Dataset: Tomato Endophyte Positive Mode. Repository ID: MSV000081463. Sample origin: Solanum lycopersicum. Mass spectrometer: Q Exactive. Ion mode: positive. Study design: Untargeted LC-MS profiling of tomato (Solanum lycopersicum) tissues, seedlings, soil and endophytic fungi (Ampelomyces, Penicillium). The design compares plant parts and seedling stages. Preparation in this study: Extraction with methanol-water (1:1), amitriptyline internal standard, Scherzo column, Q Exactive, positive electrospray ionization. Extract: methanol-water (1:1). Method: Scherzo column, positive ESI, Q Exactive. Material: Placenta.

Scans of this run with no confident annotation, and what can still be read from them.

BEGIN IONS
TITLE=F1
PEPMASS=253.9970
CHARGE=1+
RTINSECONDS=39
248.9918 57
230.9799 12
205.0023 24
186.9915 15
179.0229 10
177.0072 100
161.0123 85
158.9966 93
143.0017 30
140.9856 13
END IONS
Likely metal adduct ion.

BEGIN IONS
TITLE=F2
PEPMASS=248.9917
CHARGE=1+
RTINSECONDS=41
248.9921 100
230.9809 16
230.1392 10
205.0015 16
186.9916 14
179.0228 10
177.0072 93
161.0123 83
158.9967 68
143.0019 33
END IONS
Likely metal adduct ion.

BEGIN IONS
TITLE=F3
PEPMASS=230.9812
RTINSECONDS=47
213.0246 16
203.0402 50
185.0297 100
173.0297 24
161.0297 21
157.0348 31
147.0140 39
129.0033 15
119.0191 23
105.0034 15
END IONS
Likely metal adduct ion. A better scan would help confirm this.
